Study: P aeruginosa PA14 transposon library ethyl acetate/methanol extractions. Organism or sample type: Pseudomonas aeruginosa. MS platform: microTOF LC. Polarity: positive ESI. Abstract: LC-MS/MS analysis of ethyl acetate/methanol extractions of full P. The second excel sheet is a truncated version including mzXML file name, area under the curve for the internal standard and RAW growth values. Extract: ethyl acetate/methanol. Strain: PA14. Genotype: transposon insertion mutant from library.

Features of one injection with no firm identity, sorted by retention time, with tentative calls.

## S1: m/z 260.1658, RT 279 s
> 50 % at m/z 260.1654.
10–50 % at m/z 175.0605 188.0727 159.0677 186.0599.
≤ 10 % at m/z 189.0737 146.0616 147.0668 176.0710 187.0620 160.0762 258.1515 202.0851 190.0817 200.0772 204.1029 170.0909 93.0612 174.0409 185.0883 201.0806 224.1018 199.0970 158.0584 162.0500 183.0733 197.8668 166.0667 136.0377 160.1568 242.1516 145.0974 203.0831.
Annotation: Ion C16H22NO2+, likely [M+H]+ of C16H21NO2; structure open.

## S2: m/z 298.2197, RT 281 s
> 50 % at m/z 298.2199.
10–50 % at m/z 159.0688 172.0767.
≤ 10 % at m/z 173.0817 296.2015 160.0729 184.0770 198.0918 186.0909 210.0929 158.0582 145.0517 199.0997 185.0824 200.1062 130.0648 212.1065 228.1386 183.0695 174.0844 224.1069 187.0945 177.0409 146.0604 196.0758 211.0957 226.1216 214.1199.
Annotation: [M+H]+ of C20H27NO; a weak lead is CCCCCCCCC=CCc1cc(=O)c2ccccc2[nH]1 or something close to it. Confidence 0.52.
Ranked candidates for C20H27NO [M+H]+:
  CCCCCCCCC=CCc1cc(=O)c2ccccc2[nH]1: 0.52
  2-[(E)-dec-1-enyl]-1-methylquinolin-4-one, CCCCCCCCC=Cc1cc(=O)c2ccccc2n1C: 0.06
  2-octyl-1-prop-1-enylquinolin-4-one, CC=Cn1c(CCCCCCCC)cc(=O)c2ccccc21: 0.04
  not listed: 0.38
Annotated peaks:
  m/z 158.0582 C10H8NO+
  m/z 172.0767 C11H10NO+
  m/z 184.0770 C12H10NO+
  m/z 186.0909 C12H12NO+
  m/z 198.0918 C13H12NO+
  m/z 298.2199 C20H28NO+ (precursor)

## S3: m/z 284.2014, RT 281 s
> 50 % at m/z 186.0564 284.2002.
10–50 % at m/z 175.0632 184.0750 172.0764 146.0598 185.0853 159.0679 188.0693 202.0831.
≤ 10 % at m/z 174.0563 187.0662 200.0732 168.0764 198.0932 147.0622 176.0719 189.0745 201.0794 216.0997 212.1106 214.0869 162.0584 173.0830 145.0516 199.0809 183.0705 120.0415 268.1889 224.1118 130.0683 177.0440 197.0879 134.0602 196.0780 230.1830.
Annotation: Likely calcium adduct ion: CaC13H30N3O+. Confidence 0.91.

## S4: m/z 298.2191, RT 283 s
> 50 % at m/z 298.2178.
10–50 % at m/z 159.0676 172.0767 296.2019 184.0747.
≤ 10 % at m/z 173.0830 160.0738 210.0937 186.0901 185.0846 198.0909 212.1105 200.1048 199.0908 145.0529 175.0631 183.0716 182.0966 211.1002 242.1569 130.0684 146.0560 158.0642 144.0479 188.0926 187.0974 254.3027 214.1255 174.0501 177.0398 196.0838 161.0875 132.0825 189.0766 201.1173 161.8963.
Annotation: [M+H]+ of C20H27NO; a weak lead is CCCCCCCCC=CCc1cc(=O)c2ccccc2[nH]1 or something close to it. Confidence 0.51.
Ranked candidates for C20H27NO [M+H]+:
  CCCCCCCCC=CCc1cc(=O)c2ccccc2[nH]1: 0.51
  2-[(E)-dec-1-enyl]-1-methylquinolin-4-one, CCCCCCCCC=Cc1cc(=O)c2ccccc2n1C: 0.06
  2-octyl-1-prop-1-enylquinolin-4-one, CC=Cn1c(CCCCCCCC)cc(=O)c2ccccc21: 0.04
  not listed: 0.39
Annotated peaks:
  m/z 172.0767 C11H10NO+
  m/z 184.0747 C12H10NO+
  m/z 186.0901 C12H12NO+
  m/z 198.0909 C13H12NO+
  m/z 200.1048 C13H14NO+ (C7H14 lost)
  m/z 298.2178 C20H28NO+ (precursor)

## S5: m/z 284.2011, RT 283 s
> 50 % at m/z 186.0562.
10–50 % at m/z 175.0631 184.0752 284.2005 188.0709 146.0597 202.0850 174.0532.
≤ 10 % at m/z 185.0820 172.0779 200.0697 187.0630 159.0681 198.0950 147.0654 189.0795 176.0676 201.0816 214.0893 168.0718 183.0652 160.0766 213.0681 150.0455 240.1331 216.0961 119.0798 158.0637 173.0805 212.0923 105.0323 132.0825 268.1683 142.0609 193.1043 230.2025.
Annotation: Likely calcium adduct ion: CaC13H30N3O+. Confidence 0.91.

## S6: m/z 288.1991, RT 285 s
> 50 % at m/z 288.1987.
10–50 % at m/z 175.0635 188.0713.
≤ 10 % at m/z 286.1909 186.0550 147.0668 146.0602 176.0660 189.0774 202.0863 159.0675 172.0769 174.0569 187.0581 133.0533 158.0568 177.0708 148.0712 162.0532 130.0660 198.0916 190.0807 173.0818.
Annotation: Likely magnesium adduct ion: MgC14H29N2ONa+. Confidence 0.58.

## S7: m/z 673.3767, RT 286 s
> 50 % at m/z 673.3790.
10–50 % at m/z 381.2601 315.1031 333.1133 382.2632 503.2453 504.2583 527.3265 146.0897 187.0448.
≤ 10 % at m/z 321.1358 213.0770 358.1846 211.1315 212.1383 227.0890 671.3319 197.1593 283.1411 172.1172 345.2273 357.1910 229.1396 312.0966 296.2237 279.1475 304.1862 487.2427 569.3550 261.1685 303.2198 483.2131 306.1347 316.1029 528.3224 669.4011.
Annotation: Tentative composition C32H58NaO13+. Confidence 0.82.
Ranked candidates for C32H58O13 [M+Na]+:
  Rha-Rha-C10-C10, CCCCCCCC(CC(=O)O)OC(=O)CC(CCCCCCC)OC1OC(C)C(O)C(O)C1OC1OC(C)C(O)C(O)C1O: 0.38
  CCCCCCCC(CC(=O)O)OC(=O)CC(CCCCCCC)OC1OC(C)C(O)C(OC2OC(C)C(O)C(O)C2O)C1O: 0.09
  CCCCCC(C)C(CC(=O)O)OC(=O)CC(OC1OC(C)C(O)C(O)C1OC1OC(C)C(O)C(O)C1O)C(C)CCCCC: 0.06
  not listed: 0.47
Annotated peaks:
  m/z 187.0448 C4H11O8+
  m/z 213.0770 C10H13O5+
  m/z 229.1396 C10H22NaO4+
  m/z 261.1685 C13H25O5+
  m/z 283.1411 C11H23O8+
  m/z 303.2198 C16H31O5+
  m/z 321.1358 C17H21O6+
  m/z 487.2427 C20H39O13+
  m/z 527.3265 C28H47O9+
  m/z 569.3550 C27H53O12+
  m/z 673.3790 C32H58NaO13+ (precursor)

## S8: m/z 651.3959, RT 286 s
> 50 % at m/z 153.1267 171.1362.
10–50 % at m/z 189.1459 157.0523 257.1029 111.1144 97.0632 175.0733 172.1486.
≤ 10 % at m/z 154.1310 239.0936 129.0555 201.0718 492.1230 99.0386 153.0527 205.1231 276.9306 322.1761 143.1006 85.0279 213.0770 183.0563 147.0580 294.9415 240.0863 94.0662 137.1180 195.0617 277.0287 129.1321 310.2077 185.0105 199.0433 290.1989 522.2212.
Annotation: Ion C32H59O13+, likely [M+H]+ of C32H58O13; structure open. Class: Fatty Acyls. Confidence 0.79.
Ranked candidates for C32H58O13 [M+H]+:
  Rha-Rha-C10-C10, CCCCCCCC(CC(=O)O)OC(=O)CC(CCCCCCC)OC1OC(C)C(O)C(O)C1OC1OC(C)C(O)C(O)C1O: 0.30
  CCCCCCCC(CC(=O)O)OC(=O)CC(CCCCCCC)OC1OC(C)C(O)C(OC2OC(C)C(O)C(O)C2O)C1O: 0.30
  CCCCCCCC(CC(=O)O)OC(=O)CC(CCCCCCC)OC1(OC2OC(C)C(O)C(O)C2O)COC(C)C(O)C1O: 0.05
  not listed: 0.35
Annotated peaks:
  m/z 85.0279 C4H5O2+
  m/z 97.0632 C6H9O+
  m/z 129.0555 C6H9O3+
  m/z 153.0527 C8H9O3+
  m/z 153.1267 C10H17O+
  m/z 171.1362 C10H19O2+
  m/z 175.0733 C11H11O2+
  m/z 199.0433 C5H11O8+
  m/z 201.0718 C16H9+
  m/z 205.1231 C13H17O2+
  m/z 213.0770 C10H13O5+
  m/z 239.0936 C12H15O5+
  m/z 257.1029 C12H17O6+

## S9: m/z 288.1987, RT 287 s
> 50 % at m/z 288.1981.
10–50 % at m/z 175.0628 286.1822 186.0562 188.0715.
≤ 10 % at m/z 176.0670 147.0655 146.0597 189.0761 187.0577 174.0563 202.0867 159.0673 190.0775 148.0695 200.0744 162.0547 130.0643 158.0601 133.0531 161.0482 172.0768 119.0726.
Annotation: Likely calcium adduct ion: CaC17H30N+. Confidence 0.56.

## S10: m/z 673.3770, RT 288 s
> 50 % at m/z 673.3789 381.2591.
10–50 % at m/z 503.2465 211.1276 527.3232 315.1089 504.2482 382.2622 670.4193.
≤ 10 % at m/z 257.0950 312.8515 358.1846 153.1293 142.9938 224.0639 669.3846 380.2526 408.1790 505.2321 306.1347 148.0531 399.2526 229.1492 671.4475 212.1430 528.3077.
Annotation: Ion C32H58NaO13+, likely [M+Na]+ of C32H58O13; structure open. Class: Fatty Acyls. Confidence 0.75.
Ranked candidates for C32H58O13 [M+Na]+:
  Rha-Rha-C10-C10, CCCCCCCC(CC(=O)O)OC(=O)CC(CCCCCCC)OC1OC(C)C(O)C(O)C1OC1OC(C)C(O)C(O)C1O: 0.38
  CCCCCCCC(CC(=O)O)OC(=O)CC(CCCCCCC)OC1OC(C)C(O)C(OC2OC(C)C(O)C(O)C2O)C1O: 0.14
  CCCCCC(C)C(CC(=O)O)OC(=O)CC(OC1OC(C)C(O)C(O)C1OC1OC(C)C(O)C(O)C1O)C(C)CCCCC: 0.06
  not listed: 0.42
Annotated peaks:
  m/z 142.9938 C3H4NaO5+
  m/z 315.1089 C14H19O8+
  m/z 505.2321 C23H37O12+
  m/z 673.3789 C32H58NaO13+ (precursor)

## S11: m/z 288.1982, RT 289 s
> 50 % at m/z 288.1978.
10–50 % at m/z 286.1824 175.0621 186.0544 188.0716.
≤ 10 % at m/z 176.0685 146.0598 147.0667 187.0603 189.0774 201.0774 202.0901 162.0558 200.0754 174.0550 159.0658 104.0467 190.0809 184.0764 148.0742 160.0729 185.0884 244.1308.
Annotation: Likely calcium adduct ion: CaC17H30N+. Confidence 0.56.

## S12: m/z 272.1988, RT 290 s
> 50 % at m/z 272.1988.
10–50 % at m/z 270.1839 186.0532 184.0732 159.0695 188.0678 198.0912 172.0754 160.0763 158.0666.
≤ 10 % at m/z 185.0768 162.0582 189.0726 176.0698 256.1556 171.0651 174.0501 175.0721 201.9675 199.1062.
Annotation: Likely magnesium adduct ion: MgC13H27N3Na+. A better scan would help confirm this. Confidence 0.71.

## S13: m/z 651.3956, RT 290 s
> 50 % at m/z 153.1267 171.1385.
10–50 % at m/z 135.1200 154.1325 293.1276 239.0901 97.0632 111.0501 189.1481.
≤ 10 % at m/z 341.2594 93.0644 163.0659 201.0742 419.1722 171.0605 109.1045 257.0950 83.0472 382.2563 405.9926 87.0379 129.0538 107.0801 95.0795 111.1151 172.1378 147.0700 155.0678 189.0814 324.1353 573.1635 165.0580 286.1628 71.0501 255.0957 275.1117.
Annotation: [M+H]+ of C32H58O13; a weak lead is Rha-Rha-C10-C10, CCCCCCCC(CC(=O)O)OC(=O)CC(CCCCCCC)OC1OC(C)C(O)C(O)C1OC1OC(C)C(O)C(O)C1O or something close to it. Confidence 0.58.
Ranked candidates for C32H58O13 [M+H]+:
  Rha-Rha-C10-C10, CCCCCCCC(CC(=O)O)OC(=O)CC(CCCCCCC)OC1OC(C)C(O)C(O)C1OC1OC(C)C(O)C(O)C1O: 0.58
  CCCCCCCC(CC(=O)O)OC(=O)CC(CCCCCCC)OC1OC(C)C(O)C(OC2OC(C)C(O)C(O)C2O)C1O: 0.12
  not listed: 0.30
Annotated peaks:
  m/z 71.0501 C4H7O+
  m/z 97.0632 C6H9O+
  m/z 111.1151 C8H15+
  m/z 129.0538 C6H9O3+
  m/z 153.1267 C10H17O+
  m/z 171.1385 C10H19O2+
  m/z 189.1481 C10H21O3+
  m/z 201.0742 C9H13O5+
  m/z 239.0901 C12H15O5+
  m/z 257.0950 C19H13O+
  m/z 275.1117 C12H19O7+
  m/z 419.1722 C15H31O13+

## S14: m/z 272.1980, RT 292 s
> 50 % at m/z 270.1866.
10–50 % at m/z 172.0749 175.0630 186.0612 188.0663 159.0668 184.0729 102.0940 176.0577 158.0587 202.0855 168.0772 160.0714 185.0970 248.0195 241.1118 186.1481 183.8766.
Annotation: Likely magnesium adduct ion: MgC13H27N3Na+. A better scan would help confirm this. Confidence 0.68.

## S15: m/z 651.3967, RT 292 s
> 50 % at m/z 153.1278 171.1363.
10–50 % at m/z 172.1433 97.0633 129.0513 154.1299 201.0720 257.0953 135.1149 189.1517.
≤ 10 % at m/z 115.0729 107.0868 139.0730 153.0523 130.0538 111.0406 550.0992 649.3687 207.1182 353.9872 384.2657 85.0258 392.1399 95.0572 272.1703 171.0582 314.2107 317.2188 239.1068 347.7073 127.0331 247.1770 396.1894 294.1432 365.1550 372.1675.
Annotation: Ion C32H59O13+, likely [M+H]+ of C32H58O13; structure open. Class: Fatty Acyls. Confidence 0.83.
Ranked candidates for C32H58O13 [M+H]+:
  CCCCCCCC(CC(=O)O)OC(=O)CC(CCCCCCC)OC1OC(C)C(O)C(OC2OC(C)C(O)C(O)C2O)C1O: 0.30
  Rha-Rha-C10-C10, CCCCCCCC(CC(=O)O)OC(=O)CC(CCCCCCC)OC1OC(C)C(O)C(O)C1OC1OC(C)C(O)C(O)C1O: 0.29
  not listed: 0.41
Annotated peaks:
  m/z 97.0633 C6H9O+
  m/z 107.0868 C8H11+
  m/z 135.1149 C10H15+
  m/z 153.1278 C10H17O+
  m/z 171.1363 C10H19O2+
  m/z 201.0720 C16H9+
  m/z 207.1182 C16H15+
  m/z 239.1068 C16H15O2+
  m/z 257.0953 C19H13O+

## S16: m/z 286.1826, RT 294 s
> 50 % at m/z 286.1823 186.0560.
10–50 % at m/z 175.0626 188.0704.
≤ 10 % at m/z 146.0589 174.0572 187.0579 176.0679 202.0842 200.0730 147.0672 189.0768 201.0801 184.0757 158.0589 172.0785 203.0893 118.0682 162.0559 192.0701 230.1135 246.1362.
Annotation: Likely calcium adduct ion: CaC17H28N+. Confidence 0.81.
